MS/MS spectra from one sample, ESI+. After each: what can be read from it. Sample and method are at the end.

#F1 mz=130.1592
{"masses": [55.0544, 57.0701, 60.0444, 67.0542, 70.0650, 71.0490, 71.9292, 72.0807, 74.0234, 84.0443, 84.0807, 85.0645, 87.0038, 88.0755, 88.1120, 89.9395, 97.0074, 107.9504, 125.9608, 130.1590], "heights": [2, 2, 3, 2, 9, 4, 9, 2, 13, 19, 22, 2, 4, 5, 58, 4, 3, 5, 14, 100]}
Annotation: Ion formula probably C8H20N+. Retention 174 s.

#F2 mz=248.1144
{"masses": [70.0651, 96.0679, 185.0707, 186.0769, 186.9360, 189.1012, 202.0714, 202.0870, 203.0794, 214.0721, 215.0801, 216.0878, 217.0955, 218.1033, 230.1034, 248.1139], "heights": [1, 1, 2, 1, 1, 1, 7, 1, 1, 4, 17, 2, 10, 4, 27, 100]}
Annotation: C11H14N5O2+; most likely C11H13N5O2 as [M+H]+. No structure assigned. Retention 178 s.
Fragment ions: 202.0714 C9H8N5O+ loss of C2H6O; 214.0721 C10H8N5O+ loss of CH6O; 215.0801 C10H9N5O+•; 216.0878 C10H10N5O+ loss of CH4O; 217.0955 C10H11N5O+•; 218.1033 C10H12N5O+ loss of CH2O; 230.1034 C11H12N5O+ loss of H2O; 248.1139 C11H14N5O2+ precursor
Candidates for C11H13N5O2 [M+H]+, with the chance of each: CC(CO)c1cn2c3nc[nH]c3c(=O)n(C)c2n1 (in silico): 0.17; something else: 0.83

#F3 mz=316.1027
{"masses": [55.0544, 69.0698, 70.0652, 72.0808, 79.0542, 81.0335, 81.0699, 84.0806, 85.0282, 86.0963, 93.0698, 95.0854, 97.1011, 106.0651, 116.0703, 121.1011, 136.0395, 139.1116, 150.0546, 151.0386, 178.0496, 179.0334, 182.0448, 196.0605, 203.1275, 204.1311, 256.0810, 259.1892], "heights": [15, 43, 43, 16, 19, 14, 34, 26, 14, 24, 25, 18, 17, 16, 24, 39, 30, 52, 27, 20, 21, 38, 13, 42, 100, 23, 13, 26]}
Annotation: Ion formula C13H18NO8+; adduct and structure open. May be an in-source fragment. Retention 187 s.
Fragment ions: 55.0544 C4H7+; 69.0698 C5H9+; 70.0652 C4H8N+; 72.0808 C4H10N+; 79.0542 C6H7+; 81.0335 C5H5O+; 81.0699 C6H9+; 84.0806 C5H10N+; 85.0282 C4H5O2+; 86.0963 C5H12N+; 93.0698 C7H9+; 95.0854 C7H11+; 97.1011 C7H13+; 106.0651 C7H8N+; 116.0703 C5H10NO2+; 121.1011 C9H13+; 136.0395 C7H6NO2+; 139.1116 C9H15O+; 150.0546 C8H8NO2+; 151.0386 C8H7O3+; 178.0496 C9H8NO3+; 179.0334 C9H7O4+; 182.0448 C8H8NO4+; 196.0605 C9H10NO4+; 256.0810 C11H14NO6+ loss of C2H4O2

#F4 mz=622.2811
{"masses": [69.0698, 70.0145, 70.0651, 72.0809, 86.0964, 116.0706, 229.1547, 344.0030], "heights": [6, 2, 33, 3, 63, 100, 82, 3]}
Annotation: Ion formula probably C25H41N7NaO10+. This ion alone may not settle the call. Retention 188 s.
Fragment ions: 69.0698 C5H9+; 70.0651 C4H8N+; 86.0964 C5H12N+; 116.0706 C5H10NO2+; 229.1547 C11H21N2O3+

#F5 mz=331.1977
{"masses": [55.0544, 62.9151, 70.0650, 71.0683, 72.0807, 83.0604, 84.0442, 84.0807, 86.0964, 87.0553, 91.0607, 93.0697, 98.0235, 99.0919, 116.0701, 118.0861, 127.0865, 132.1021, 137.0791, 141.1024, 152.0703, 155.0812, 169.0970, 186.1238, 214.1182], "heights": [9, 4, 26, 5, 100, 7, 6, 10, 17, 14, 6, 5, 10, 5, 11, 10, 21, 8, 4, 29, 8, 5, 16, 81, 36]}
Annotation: [M+H]+ of C14H26N4O5; a weak lead is Asn-Val-Val, CC(C)C(NC(=O)C(NC(=O)C(N)CC(N)=O)C(C)C)C(=O)O or something close to it. Retention 185 s.
Fragment ions: 55.0544 C4H7+; 70.0650 C4H8N+; 72.0807 C4H10N+; 83.0604 C4H7N2+; 84.0442 C4H6NO+; 84.0807 C5H10N+; 86.0964 C5H12N+; 87.0553 C3H7N2O+; 93.0697 C7H9+; 98.0235 C4H4NO2+; 99.0919 C5H11N2+; 116.0701 C5H10NO2+; 118.0861 C5H12NO2+; 127.0865 C6H11N2O+; 132.1021 C6H14NO2+; 141.1024 C7H13N2O+; 152.0703 C8H10NO2+; 155.0812 C7H11N2O2+; 169.0970 C8H13N2O2+; 186.1238 C8H16N3O2+; 214.1182 C9H16N3O3+
Candidates for C14H26N4O5 [M+H]+, with the chance of each: Asn-Val-Val, CC(C)C(NC(=O)C(NC(=O)C(N)CC(N)=O)C(C)C)C(=O)O: 0.35; Gln-Ala-Leu, CC(C)CC(NC(=O)C(C)NC(=O)C(N)CCC(N)=O)C(=O)O: 0.04; something else: 0.61

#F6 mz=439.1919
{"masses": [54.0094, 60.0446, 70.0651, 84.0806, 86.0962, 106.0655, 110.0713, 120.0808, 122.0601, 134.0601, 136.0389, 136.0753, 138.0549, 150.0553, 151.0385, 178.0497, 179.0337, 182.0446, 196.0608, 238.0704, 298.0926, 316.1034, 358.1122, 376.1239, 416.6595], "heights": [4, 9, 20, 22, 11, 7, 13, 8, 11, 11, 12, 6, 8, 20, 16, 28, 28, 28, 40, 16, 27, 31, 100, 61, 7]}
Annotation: C17H31N2O11+; most likely C17H27NO11 as [M+NH4]+. No structure assigned. Retention 190 s.
Fragment ions: 60.0446 C2H6NO+; 70.0651 C4H8N+; 84.0806 C5H10N+; 86.0962 C5H12N+; 106.0655 C7H8N+; 120.0808 C8H10N+; 122.0601 C7H8NO+; 134.0601 C8H8NO+; 136.0389 C7H6NO2+; 136.0753 C8H10NO+; 138.0549 C7H8NO2+; 150.0553 C8H8NO2+; 151.0385 C8H7O3+; 178.0497 C9H8NO3+; 179.0337 C9H7O4+; 182.0446 C8H8NO4+; 196.0608 C9H10NO4+; 238.0704 C11H12NO5+; 358.1122 C15H20NO9+ loss of C2H11NO2; 376.1239 C15H22NO10+ loss of C2H9NO

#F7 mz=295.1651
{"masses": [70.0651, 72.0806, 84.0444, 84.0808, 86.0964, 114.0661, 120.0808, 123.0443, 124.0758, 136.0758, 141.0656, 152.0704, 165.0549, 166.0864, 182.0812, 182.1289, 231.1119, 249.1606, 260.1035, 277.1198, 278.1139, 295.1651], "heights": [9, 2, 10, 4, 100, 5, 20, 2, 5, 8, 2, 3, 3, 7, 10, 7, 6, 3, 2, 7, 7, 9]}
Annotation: [M+H]+ of C15H22N2O4; a weak lead is H-Leu-Tyr-OH, CC(C)CC(N)C(=O)NC(Cc1ccc(O)cc1)C(=O)O or something close to it. Likely class: Carboxylic acids and derivatives. Retention 190 s.
Fragment ions: 70.0651 C4H8N+; 84.0444 C4H6NO+; 86.0964 C5H12N+; 120.0808 C8H10N+; 124.0758 C7H10NO+; 136.0758 C8H10NO+; 166.0864 C9H12NO2+; 182.0812 C9H12NO3+; 231.1119 C13H15N2O2+ loss of C2H8O2; 295.1651 C15H23N2O4+ precursor
Candidates for C15H22N2O4 [M+H]+, with the chance of each: H-Leu-Tyr-OH, CC(C)CC(N)C(=O)NC(Cc1ccc(O)cc1)C(=O)O: 0.54; Ile-Tyr, CCC(C)C(N)C(=O)NC(Cc1ccc(O)cc1)C(=O)O: 0.11; something else: 0.35

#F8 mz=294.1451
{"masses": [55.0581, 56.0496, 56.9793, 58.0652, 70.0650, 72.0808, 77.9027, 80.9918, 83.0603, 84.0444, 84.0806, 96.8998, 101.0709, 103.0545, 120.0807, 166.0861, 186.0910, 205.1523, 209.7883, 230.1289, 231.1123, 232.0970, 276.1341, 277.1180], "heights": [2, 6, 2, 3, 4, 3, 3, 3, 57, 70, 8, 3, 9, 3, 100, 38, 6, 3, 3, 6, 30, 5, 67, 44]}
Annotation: [M+H]+ of C14H19N3O4; a weak lead is Gln-Phe, NC(=O)CCC(N)C(=O)NC(Cc1ccccc1)C(=O)O or something close to it. Likely class: Carboxylic acids and derivatives. Retention 175 s.
Fragment ions: 56.0496 C3H6N+; 70.0650 C4H8N+; 83.0603 C4H7N2+; 84.0444 C4H6NO+; 84.0806 C5H10N+; 101.0709 C4H9N2O+; 120.0807 C8H10N+; 166.0861 C9H12NO2+; 186.0910 C12H12NO+; 230.1289 C13H16N3O+ loss of CH2O2 + H2O; 231.1123 C13H15N2O2+ loss of CH5NO2; 232.0970 C13H14NO3+ loss of CH6N2O; 276.1341 C14H18N3O3+ loss of H2O; 277.1180 C14H17N2O4+ loss of NH3
Candidates for C14H19N3O4 [M+H]+, with the chance of each: Gln-Phe, NC(=O)CCC(N)C(=O)NC(Cc1ccccc1)C(=O)O: 0.70; something else: 0.30

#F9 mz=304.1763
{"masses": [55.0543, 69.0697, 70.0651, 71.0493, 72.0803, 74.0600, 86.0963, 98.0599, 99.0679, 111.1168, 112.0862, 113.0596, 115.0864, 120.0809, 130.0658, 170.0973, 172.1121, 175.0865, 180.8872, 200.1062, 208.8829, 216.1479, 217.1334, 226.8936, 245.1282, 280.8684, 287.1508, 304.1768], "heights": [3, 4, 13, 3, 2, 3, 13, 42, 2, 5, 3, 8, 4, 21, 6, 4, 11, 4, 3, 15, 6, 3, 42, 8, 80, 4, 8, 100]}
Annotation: [M+H]+ of C15H21N5O2; probably N=C(N)NCCCC1NC(=O)C(Cc2ccccc2)NC1=O or a near isomer. Likely class: Carboxylic acids and derivatives. Retention 177 s.
Fragment ions: 69.0697 C5H9+; 70.0651 C4H8N+; 71.0493 C4H7O+; 74.0600 C3H8NO+; 86.0963 C5H12N+; 98.0599 C5H8NO+; 111.1168 C8H15+; 113.0596 C6H9O2+; 115.0864 C5H11N2O+; 120.0809 C8H10N+; 130.0658 C9H8N+; 170.0973 C12H12N+; 172.1121 C12H14N+; 175.0865 C10H11N2O+; 200.1062 C13H14NO+; 217.1334 C13H17N2O+ loss of C2H5N3O; 245.1282 C14H17N2O2+ loss of CH5N3; 287.1508 C15H19N4O2+ loss of NH3; 304.1768 C15H22N5O2+ precursor
Candidates for C15H21N5O2 [M+H]+, with the chance of each: N=C(N)NCCCC1NC(=O)C(Cc2ccccc2)NC1=O: 0.77; something else: 0.23

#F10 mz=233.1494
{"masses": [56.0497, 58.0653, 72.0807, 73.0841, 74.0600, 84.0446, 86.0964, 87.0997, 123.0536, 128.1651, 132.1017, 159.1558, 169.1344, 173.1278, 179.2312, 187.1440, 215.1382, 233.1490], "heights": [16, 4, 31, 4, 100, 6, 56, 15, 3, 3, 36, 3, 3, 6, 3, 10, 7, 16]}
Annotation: C10H21N2O4+; most likely C10H20N2O4 as [M+H]+. No structure assigned. Likely class: Carboxylic acids and derivatives. Retention 190 s.
Fragment ions: 56.0497 C3H6N+; 72.0807 C4H10N+; 74.0600 C3H8NO+; 84.0446 C4H6NO+; 86.0964 C5H12N+; 132.1017 C6H14NO2+; 173.1278 C8H17N2O2+ loss of C2H4O2; 187.1440 C9H19N2O2+ loss of CH2O2; 215.1382 C10H19N2O3+ loss of H2O; 233.1490 C10H21N2O4+ precursor
Candidates for C10H20N2O4 [M+H]+, with the chance of each: Threonylleucine, CC(C)CC(NC(=O)C(N)C(C)O)C(=O)O: 0.30; Thr-Ile, CCC(C)C(NC(=O)C(N)C(C)O)C(=O)O: 0.10; something else: 0.60

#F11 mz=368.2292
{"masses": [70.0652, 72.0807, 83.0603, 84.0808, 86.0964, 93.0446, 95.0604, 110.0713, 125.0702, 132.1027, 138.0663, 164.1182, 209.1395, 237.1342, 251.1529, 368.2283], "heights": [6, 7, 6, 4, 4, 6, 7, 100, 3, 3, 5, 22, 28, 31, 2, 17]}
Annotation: C17H30N5O4+; most likely C17H29N5O4 as [M+H]+. No structure assigned. Retention 173 s.
Fragment ions: 70.0652 C4H8N+; 72.0807 C4H10N+; 83.0603 C4H7N2+; 86.0964 C5H12N+; 93.0446 C5H5N2+; 95.0604 C5H7N2+; 110.0713 C5H8N3+; 138.0663 C6H8N3O+; 164.1182 C9H14N3+; 209.1395 C10H17N4O+; 237.1342 C11H17N4O2+; 368.2283 C17H30N5O4+ precursor
Candidates for C17H29N5O4 [M+H]+, with the chance of each: CC(C)CC(NC(=O)C(NC(=O)C(N)Cc1cnc[nH]1)C(C)C)C(=O)O: 0.12; CCC(C)C(NC(=O)C(NC(=O)C(N)Cc1cnc[nH]1)C(C)C)C(=O)O: 0.09; something else: 0.79

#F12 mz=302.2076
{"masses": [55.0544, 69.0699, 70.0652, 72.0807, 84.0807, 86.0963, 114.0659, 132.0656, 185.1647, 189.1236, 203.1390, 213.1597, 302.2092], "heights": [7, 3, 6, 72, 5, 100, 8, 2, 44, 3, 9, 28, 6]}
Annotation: [M+H]+ of C14H27N3O4; a weak lead is Ile-Val-Ala, CCC(C)C(N)C(=O)NC(C(=O)NC(C)C(=O)O)C(C)C or something close to it. Likely class: Polypeptides. Retention 190 s.
Fragment ions: 55.0544 C4H7+; 70.0652 C4H8N+; 72.0807 C4H10N+; 84.0807 C5H10N+; 86.0963 C5H12N+; 114.0659 C4H8N3O+; 185.1647 C10H21N2O+; 203.1390 C9H19N2O3+ loss of C5H9NO; 213.1597 C11H21N2O2+ loss of C3H7NO2; 302.2092 C14H28N3O4+ precursor
Candidates for C14H27N3O4 [M+H]+, with the chance of each: Ile-Val-Ala, CCC(C)C(N)C(=O)NC(C(=O)NC(C)C(=O)O)C(C)C: 0.24; Val-Ile-Ala, CCC(C)C(NC(=O)C(N)C(C)C)C(=O)NC(C)C(=O)O: 0.04; Leu-Val-Ala, CC(C)CC(N)C(=O)NC(C(=O)NC(C)C(=O)O)C(C)C: 0.03; something else: 0.69

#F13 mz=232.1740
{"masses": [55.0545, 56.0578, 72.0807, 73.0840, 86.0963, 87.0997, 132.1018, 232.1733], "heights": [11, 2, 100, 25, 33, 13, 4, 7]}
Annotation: C11H23N2O3+; most likely C11H22N2O3 as [M+H]+. No structure assigned. Likely class: Carboxylic acids and derivatives. The selected precursor is its M+1 isotope peak. Retention 184 s.

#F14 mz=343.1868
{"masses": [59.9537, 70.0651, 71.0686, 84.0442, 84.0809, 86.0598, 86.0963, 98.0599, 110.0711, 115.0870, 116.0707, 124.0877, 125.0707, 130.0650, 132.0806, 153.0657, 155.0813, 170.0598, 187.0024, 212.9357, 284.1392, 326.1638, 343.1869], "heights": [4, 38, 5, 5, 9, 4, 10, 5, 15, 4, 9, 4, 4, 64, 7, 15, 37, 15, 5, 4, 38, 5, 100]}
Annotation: [M+H]+ of C17H22N6O2; a weak lead is NC(N)=NCCCC1NC(=O)C(Cc2c[nH]c3ccccc23)NC1=O or something close to it. Retention 179 s.
Fragment ions: 70.0651 C4H8N+; 84.0442 C4H6NO+; 84.0809 C5H10N+; 86.0598 C4H8NO+; 86.0963 C5H12N+; 98.0599 C5H8NO+; 110.0711 C5H8N3+; 115.0870 C5H11N2O+; 116.0707 C5H10NO2+; 124.0877 C6H10N3+; 125.0707 C6H9N2O+; 130.0650 C9H8N+; 132.0806 C9H10N+; 153.0657 C7H9N2O2+; 155.0813 C7H11N2O2+; 170.0598 C11H8NO+; 284.1392 C16H18N3O2+ loss of CH5N3; 343.1869 C17H23N6O2+ precursor
Candidates for C17H22N6O2 [M+H]+, with the chance of each: NC(N)=NCCCC1NC(=O)C(Cc2c[nH]c3ccccc23)NC1=O: 0.53; something else: 0.47

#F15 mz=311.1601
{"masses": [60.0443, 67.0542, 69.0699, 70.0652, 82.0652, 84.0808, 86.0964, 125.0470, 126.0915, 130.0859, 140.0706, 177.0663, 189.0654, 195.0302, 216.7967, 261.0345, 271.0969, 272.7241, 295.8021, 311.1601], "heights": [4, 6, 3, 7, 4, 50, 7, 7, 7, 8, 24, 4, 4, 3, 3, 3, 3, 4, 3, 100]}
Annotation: C15H23N2O5+; most likely C15H22N2O5 as [M+H]+. No structure assigned. Likely class: Carboxylic acids and derivatives. Retention 186 s.
Fragment ions: 60.0443 C2H6NO+; 67.0542 C5H7+; 69.0699 C5H9+; 70.0652 C4H8N+; 82.0652 C5H8N+; 84.0808 C5H10N+; 86.0964 C5H12N+; 125.0470 C6H7NO2+•; 126.0915 C7H12NO+; 130.0859 C6H12NO2+; 140.0706 C7H10NO2+; 177.0663 C9H9N2O2+; 311.1601 C15H23N2O5+ precursor

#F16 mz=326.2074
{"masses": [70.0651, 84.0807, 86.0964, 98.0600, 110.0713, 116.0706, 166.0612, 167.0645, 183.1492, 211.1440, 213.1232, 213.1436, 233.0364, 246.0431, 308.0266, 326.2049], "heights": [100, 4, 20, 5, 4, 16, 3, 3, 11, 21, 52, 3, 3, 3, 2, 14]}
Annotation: [M+H]+ of C16H27N3O4; a weak lead is Ile-Pro-Pro, CCC(C)C(N)C(=O)N1CCCC1C(=O)N1CCCC1C(=O)O or something close to it. Retention 187 s.
Fragment ions: 70.0651 C4H8N+; 86.0964 C5H12N+; 98.0600 C5H8NO+; 116.0706 C5H10NO2+; 183.1492 C10H19N2O+; 211.1440 C11H19N2O2+; 213.1232 C10H17N2O3+; 326.2049 C16H28N3O4+ precursor
Candidates for C16H27N3O4 [M+H]+, with the chance of each: Ile-Pro-Pro, CCC(C)C(N)C(=O)N1CCCC1C(=O)N1CCCC1C(=O)O: 0.56; Leu-Pro-Pro, CC(C)CC(N)C(=O)N1CCCC1C(=O)N1CCCC1C(=O)O: 0.13; something else: 0.31

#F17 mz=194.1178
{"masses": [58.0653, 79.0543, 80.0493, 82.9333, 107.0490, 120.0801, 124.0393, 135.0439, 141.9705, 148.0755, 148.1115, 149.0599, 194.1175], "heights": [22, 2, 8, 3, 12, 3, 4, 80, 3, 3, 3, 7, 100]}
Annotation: Tentatively (4-carboxyphenyl)methyl-trimethylazanium, C[N+](C)(C)Cc1ccc(C(=O)O)cc1 (C11H16NO2, [M]+). Retention 181 s.
Fragment ions: 58.0653 C3H8N+; 80.0493 C5H6N+; 107.0490 C7H7O+ loss of C4H9NO; 124.0393 C6H6NO2+ loss of C5H10; 135.0439 C8H7O2+ loss of C3H9N; 149.0599 C9H9O2+ loss of C2H7N; 194.1175 C11H16NO2+ precursor
Candidates for C11H16NO2 [M]+, with the chance of each: (4-carboxyphenyl)methyl-trimethylazanium, C[N+](C)(C)Cc1ccc(C(=O)O)cc1: 0.56; (3-carboxyphenyl)methyl-trimethylazanium, C[N+](C)(C)Cc1cccc(C(=O)O)c1: 0.06; something else: 0.38

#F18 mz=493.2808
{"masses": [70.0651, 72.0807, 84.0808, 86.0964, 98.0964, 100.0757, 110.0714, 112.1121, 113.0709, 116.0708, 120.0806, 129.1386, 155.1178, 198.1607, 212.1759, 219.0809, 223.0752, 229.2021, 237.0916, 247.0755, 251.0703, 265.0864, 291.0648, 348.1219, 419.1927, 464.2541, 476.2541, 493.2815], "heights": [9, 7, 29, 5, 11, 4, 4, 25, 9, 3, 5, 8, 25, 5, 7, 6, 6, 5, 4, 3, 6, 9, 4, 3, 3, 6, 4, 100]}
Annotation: [M+H]+ of C28H36N4O4; a weak lead is O=C1CC2NCCCNCCCCN(CCCN1)C(=O)C1c3c(cccc32)OC1c1ccc(O)cc1 or something close to it. Retention 191 s.
Fragment ions: 70.0651 C4H8N+; 72.0807 C4H10N+; 84.0808 C5H10N+; 86.0964 C5H12N+; 98.0964 C6H12N+; 100.0757 C5H10NO+; 110.0714 C5H8N3+; 112.1121 C7H14N+; 113.0709 C5H9N2O+; 116.0708 C5H10NO2+; 120.0806 C8H10N+; 129.1386 C7H17N2+; 155.1178 C8H15N2O+; 198.1607 C10H20N3O+; 212.1759 C11H22N3O+; 219.0809 C16H11O+; 223.0752 C15H11O2+; 229.2021 C11H25N4O+; 237.0916 C16H13O2+; 247.0755 C17H11O2+; 251.0703 C16H11O3+; 265.0864 C17H13O3+; 291.0648 C18H11O4+; 348.1219 C21H18NO4+; 464.2541 C27H34N3O4+ loss of CH3N; 476.2541 C28H34N3O4+ loss of NH3; 493.2815 C28H37N4O4+ precursor
Candidates for C28H36N4O4 [M+H]+, with the chance of each: O=C1C2c3cc(ccc3OC2c2ccc(O)cc2)C2CC(O)=NCCCN1CCCCNCCCN2: 0.30; O=C1CC2NCCCNCCCCN(CCCN1)C(=O)C1c3c(cccc32)OC1c1ccc(O)cc1: 0.18; O=C1CC2NCCCNCCCCN(CCCN1)C(=O)C=Cc1ccc(O)c(c1)Oc1ccc2cc1: 0.08; something else: 0.44

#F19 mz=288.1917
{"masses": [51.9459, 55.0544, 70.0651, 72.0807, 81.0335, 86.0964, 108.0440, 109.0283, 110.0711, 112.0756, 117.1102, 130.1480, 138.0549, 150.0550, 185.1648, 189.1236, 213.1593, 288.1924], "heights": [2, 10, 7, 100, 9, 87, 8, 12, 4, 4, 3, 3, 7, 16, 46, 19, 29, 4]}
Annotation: [M+H]+ of C13H25N3O4; a weak lead is Ile-Val-Gly, CCC(C)C(N)C(=O)NC(C(=O)NCC(=O)O)C(C)C or something close to it. Likely class: Polypeptides. Retention 175 s.
Fragment ions: 55.0544 C4H7+; 70.0651 C4H8N+; 72.0807 C4H10N+; 81.0335 C5H5O+; 86.0964 C5H12N+; 108.0440 C6H6NO+; 109.0283 C6H5O2+; 110.0711 C5H8N3+; 112.0756 C6H10NO+; 138.0549 C7H8NO2+; 150.0550 C8H8NO2+; 185.1648 C10H21N2O+; 189.1236 C8H17N2O3+ loss of C5H9NO; 213.1593 C11H21N2O2+ loss of C2H5NO2; 288.1924 C13H26N3O4+ precursor
Candidates for C13H25N3O4 [M+H]+, with the chance of each: Ile-Val-Gly, CCC(C)C(N)C(=O)NC(C(=O)NCC(=O)O)C(C)C: 0.43; Val-Ile-Gly, CCC(C)C(NC(=O)C(N)C(C)C)C(=O)NCC(=O)O: 0.04; something else: 0.53

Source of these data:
Sample origin: Mus musculus
Mass spectrometer: Q Exactive
Preparation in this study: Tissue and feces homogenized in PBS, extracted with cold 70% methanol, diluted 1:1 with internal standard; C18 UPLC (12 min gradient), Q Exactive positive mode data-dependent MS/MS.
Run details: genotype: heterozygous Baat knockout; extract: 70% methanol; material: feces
Dataset: BAAT knockout mouse metabolome
MassIVE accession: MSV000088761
